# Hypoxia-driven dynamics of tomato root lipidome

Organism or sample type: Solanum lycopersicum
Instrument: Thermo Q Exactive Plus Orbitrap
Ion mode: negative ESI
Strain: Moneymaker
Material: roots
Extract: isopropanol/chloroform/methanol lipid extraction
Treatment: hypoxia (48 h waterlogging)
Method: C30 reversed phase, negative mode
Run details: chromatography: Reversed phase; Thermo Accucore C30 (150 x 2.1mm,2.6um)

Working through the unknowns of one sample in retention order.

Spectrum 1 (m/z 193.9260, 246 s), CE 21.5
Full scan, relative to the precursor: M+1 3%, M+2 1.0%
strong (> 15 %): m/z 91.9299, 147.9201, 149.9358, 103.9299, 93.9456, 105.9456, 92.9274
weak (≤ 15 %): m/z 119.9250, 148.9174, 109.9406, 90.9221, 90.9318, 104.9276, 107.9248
Reads as inorganic or metal-containing ion. Estimated probability 0.80.

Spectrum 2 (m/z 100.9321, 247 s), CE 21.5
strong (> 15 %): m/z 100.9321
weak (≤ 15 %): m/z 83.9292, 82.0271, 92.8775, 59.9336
Reads as inorganic or metal-containing ion. Estimated probability 0.65.

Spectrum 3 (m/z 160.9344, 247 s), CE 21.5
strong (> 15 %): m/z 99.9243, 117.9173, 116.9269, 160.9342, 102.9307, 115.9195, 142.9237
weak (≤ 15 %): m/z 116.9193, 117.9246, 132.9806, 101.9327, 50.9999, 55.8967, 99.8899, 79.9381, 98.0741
Reads as inorganic or metal-containing ion. Estimated probability 0.80. The spectrum may be mixed.

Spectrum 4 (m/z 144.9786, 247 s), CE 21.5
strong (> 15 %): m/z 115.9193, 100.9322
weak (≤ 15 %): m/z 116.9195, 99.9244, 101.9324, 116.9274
Reads as inorganic or metal-containing ion. Estimated probability 0.80. The spectrum may be mixed.

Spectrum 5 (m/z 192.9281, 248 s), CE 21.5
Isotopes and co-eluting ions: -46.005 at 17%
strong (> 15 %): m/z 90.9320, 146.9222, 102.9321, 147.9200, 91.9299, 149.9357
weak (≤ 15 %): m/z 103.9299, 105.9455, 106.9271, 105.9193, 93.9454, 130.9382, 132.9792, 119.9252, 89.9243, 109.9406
Reads as inorganic or metal-containing ion. Estimated probability 0.80.

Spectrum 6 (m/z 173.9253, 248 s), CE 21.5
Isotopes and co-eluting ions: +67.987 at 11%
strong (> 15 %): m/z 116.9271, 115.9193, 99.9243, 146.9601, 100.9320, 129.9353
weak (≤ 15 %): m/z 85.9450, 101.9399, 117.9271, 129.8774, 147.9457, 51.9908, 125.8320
Reads as inorganic or metal-containing ion. Estimated probability 0.80.

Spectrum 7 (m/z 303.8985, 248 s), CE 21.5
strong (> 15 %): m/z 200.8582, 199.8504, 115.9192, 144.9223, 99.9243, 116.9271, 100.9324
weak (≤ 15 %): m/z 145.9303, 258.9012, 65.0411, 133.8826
Reads as inorganic or metal-containing ion. Estimated probability 0.80.

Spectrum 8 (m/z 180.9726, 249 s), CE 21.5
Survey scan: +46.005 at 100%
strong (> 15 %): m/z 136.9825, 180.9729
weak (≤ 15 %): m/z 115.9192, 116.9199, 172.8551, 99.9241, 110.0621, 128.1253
Reads as inorganic or metal-containing ion. Estimated probability 0.80.
